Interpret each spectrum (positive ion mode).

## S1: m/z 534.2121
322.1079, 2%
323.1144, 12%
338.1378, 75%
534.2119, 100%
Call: Tentative composition C30H32NO8+. (p = 0.63). RT = 283 s.
Peak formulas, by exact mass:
323.1144: C19H17NO4+•
338.1378: C20H20NO4+ (loss of C10H12O4)
534.2119: C30H32NO8+ (precursor)

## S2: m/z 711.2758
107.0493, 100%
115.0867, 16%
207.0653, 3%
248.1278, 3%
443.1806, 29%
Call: Small ions: 115.0867 C5H11N2O+, 107.0493 C7H7O+. Formula candidates: C36H43N2O13+ (score 0.16, explains 92%). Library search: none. RT = 283 s

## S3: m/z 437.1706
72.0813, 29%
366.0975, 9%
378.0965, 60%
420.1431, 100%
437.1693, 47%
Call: Tentative composition C24H25N2O6+. (p = 0.82). RT = 284 s.
Peak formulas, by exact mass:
72.0813: C4H10N+
366.0975: C20H16NO6+ (loss of C4H9N)
378.0965: C21H16NO6+ (loss of C3H9N)
420.1431: C24H22NO6+ (loss of NH3)
437.1693: C24H25N2O6+ (precursor)

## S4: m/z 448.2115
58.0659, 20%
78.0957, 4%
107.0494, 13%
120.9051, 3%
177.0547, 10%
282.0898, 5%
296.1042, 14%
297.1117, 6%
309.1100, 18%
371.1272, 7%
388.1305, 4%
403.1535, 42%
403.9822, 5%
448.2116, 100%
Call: Tentative composition C27H30NO5+. (p = 0.80). RT = 286 s.
Peak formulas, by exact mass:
58.0659: C3H8N+
107.0494: C7H7O+
296.1042: C18H16O4+•
297.1117: C18H17O4+ (loss of C9H13NO)
371.1272: C24H19O4+ (loss of C3H11NO)
388.1305: C24H20O5+•
403.1535: C25H23O5+ (loss of C2H7N)
448.2116: C27H30NO5+ (precursor)

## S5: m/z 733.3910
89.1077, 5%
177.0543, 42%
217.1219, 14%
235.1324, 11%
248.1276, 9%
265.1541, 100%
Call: No confident formula. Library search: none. RT = 286 s

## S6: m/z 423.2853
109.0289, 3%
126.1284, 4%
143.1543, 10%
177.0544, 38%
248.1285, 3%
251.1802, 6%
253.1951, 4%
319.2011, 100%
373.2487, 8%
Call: Formula candidates: C23H39N2O5+ (score 0.88, explains 69%). If right, neutral C23H38N2O5, [M+H]+. Under C23H39N2O5+: main product ions: 373.2487 C22H33N2O3+, 319.2011 C18H27N2O3+, 143.1543 C8H19N2+. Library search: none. RT = 287 s

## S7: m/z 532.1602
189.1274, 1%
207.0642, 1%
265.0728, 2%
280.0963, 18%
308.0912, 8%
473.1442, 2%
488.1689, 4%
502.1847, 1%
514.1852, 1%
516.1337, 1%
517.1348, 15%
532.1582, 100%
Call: Mass differences fit CO2 to 488.1689. Formula candidates: C29H26NO9+ (score 0.78, explains 81%). If right, neutral C29H25NO9, [M+H]+. Under C29H26NO9+: fragment formulas: 488.1689 C28H26NO7+, 308.0912 C18H14NO4+, 280.0963 C17H14NO3+, 189.1274 C13H17O+. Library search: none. RT = 288 s

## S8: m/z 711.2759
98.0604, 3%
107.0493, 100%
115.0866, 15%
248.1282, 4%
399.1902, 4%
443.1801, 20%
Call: Tentative composition C36H43N2O13+. (p = 0.68). RT = 289 s.
Peak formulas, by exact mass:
107.0493: C7H7O+
115.0866: C5H11N2O+
399.1902: C22H27N2O5+
443.1801: C23H27N2O7+

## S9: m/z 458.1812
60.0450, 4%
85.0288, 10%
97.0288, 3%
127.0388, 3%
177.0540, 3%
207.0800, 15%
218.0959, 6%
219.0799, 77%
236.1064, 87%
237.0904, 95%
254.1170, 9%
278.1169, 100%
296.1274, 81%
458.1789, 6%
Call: Likely formula C24H27NO8 ([M+H]+, ion C24H28NO8+). (p = 0.86). RT = 289 s.
Peak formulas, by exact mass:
60.0450: C2H6NO+
85.0288: C4H5O2+
207.0800: C15H11O+
218.0959: C16H12N+
219.0799: C16H11O+
236.1064: C16H14NO+
237.0904: C16H13O2+
254.1170: C16H16NO2+
278.1169: C18H16NO2+ (loss of C6H12O6)
296.1274: C18H18NO3+ (loss of C6H10O5)
458.1789: C24H28NO8+ (precursor)

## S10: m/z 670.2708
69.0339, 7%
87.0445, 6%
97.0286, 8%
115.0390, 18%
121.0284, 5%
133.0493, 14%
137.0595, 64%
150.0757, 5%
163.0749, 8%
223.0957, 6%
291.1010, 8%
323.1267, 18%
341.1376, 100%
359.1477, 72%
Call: [M+NH4]+ of C31H40O15; a weak lead is Matairesinol 4'-[apiosyl-(1->2)-glucoside], COc1cc(CC2C(=O)OCC2Cc2ccc(OC3OC(CO)C(O)C(O)C3OC3OCC(O)(CO)C3O)c(OC)c2)ccc1O or something close to it. Likely class: Lignan glycosides. (p = 0.52). RT = 290 s.
Peak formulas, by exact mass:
69.0339: C4H5O+
87.0445: C4H7O2+
97.0286: C5H5O2+
115.0390: C5H7O3+
121.0284: C7H5O2+
133.0493: C5H9O4+
137.0595: C8H9O2+
150.0757: C5H12NO4+
163.0749: C10H11O2+
223.0957: C12H15O4+
291.1010: C19H15O3+
323.1267: C20H19O4+
341.1376: C20H21O5+
359.1477: C20H23O6+

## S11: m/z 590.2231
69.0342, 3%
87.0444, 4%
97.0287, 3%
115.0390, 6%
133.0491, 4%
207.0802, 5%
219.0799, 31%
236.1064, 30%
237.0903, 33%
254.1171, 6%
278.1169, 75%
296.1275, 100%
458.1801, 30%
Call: Tentative composition C29H36NO12+. (p = 0.58). RT = 291 s.
Peak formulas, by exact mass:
115.0390: C5H7O3+
207.0802: C15H11O+
219.0799: C16H11O+
236.1064: C16H14NO+
237.0903: C16H13O2+
254.1171: C16H16NO2+
278.1169: C18H16NO2+
296.1275: C18H18NO3+
458.1801: C24H28NO8+ (loss of C5H8O4)

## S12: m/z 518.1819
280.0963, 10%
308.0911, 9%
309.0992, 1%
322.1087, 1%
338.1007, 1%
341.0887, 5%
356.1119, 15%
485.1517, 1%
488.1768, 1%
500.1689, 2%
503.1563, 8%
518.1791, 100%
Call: Formula candidates: C29H28NO8+ (score 0.68, explains 83%). If right, neutral C29H27NO8, [M+H]+. Under C29H28NO8+: main product ions: 500.1689 C29H26NO7+, 356.1119 C19H18NO6+, 308.0911 C18H14NO4+, 280.0963 C17H14NO3+. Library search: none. RT = 292 s

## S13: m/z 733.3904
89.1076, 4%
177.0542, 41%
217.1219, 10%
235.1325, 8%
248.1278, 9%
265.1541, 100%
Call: Formula candidates: C38H57N2O12+ (score 0.24, explains 92%). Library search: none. RT = 292 s

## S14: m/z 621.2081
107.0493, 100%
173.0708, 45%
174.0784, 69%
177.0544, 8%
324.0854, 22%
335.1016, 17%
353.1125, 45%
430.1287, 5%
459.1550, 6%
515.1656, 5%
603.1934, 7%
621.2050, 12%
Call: Tentative composition C30H35O14+. What was isolated is the M+2 isotope of that ion. RT = 293 s

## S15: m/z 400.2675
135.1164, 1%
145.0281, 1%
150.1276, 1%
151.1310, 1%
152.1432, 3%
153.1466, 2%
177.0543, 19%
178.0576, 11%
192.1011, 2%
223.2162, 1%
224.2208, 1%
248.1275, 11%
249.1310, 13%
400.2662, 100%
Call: Small ions: 152.1432 C10H18N+, 150.1276 C10H16N+, 135.1164 C10H15+. No confident formula. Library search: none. RT = 294 s

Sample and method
Organism or sample type: Nandina domestica
Mass spectrometer: Orbitrap Fusion
Sample: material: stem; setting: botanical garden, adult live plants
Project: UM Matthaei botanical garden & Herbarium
